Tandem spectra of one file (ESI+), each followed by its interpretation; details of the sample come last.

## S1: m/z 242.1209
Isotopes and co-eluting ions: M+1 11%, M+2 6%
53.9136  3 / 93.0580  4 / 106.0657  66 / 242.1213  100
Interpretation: Ion formula probably C12H20NO2S+. Likely class: Benzene and substituted derivatives. Estimated probability 0.81. Observed at 14.9 min. Energy setting: 40.

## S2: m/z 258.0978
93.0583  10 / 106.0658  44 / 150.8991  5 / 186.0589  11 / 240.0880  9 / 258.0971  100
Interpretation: Mass differences fit H2O to 240.0880. Small ions: 106.0658 C7H8N+. Candidate ion formulas, none certain: C11H16NO6+ (score 0.84, explains 70%). Top candidate: [M+H]+ of C11H15NO6. Observed at 15.0 min. Energy setting: 40.

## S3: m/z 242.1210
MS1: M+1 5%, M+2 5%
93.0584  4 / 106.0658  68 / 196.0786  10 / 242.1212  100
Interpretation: Ion formula probably C12H20NO2S+. Likely class: Benzene and substituted derivatives. A better scan would help confirm this. Estimated probability 0.84. Observed at 14.9 min. Energy setting: 40.

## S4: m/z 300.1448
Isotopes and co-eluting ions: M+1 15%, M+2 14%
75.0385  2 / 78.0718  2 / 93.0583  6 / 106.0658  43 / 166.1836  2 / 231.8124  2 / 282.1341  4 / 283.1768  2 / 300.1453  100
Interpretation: Small ions: 106.0658 C7H8N+. Candidate ion formulas, none certain: C14H22NO6+ (score 0.88, explains 50%). Top candidate: [M+H]+ of C14H21NO6. Observed at 14.8 min. Energy setting: 40.

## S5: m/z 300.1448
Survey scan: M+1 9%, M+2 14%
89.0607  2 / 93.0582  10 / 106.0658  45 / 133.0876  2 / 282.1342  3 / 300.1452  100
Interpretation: Small ions: 106.0658 C7H8N+, 89.0607 C4H9O2+. Candidate ion formulas, none certain: C14H22NO6+ (score 0.81, explains 77%). Top candidate: [M+H]+ of C14H21NO6. Observed at 14.9 min. Energy setting: 40.

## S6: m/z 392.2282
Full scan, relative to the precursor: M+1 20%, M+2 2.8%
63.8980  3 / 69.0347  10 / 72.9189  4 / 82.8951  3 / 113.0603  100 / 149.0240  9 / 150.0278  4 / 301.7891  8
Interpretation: Tentatively C=C(C)C(=O)OCCOCCOCCOCCOCCOC(=O)C(=C)C (C18H30O8, [M+NH4]+). Estimated probability 0.68. Observed at 15.0 min. Energy setting: 40.
Structure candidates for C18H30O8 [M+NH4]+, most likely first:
0.68 C=C(C)C(=O)OCCOCCOCCOCCOCCOC(=O)C(=C)C
0.32 not listed

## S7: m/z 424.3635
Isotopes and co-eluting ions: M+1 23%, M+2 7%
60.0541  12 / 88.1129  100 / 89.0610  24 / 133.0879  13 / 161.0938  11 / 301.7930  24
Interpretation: Ion formula probably C22H50NO6+. Likely class: Organooxygen compounds. A better scan would help confirm this. Estimated probability 0.87. Observed at 15.0 min. Energy setting: 40.

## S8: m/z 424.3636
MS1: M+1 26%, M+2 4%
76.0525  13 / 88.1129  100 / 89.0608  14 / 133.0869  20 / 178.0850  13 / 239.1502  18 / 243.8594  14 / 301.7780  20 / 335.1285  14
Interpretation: Ion formula probably C22H50NO6+. Likely class: Organooxygen compounds. Estimated probability 0.89. Observed at 14.9 min. Energy setting: 40.

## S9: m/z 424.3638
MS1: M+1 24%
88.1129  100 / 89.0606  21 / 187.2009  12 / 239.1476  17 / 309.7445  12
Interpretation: Ion formula probably C22H50NO6+. Estimated probability 0.81. Observed at 14.8 min. Energy setting: 40.

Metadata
Species: Homo sapiens
Acquired on: Thermo Q Exactive HF hybrid Orbitrap
Sample metadata: strain: A549; time: 4 days; treatment: mock infection (DMEM only); material: A549 cells
Study: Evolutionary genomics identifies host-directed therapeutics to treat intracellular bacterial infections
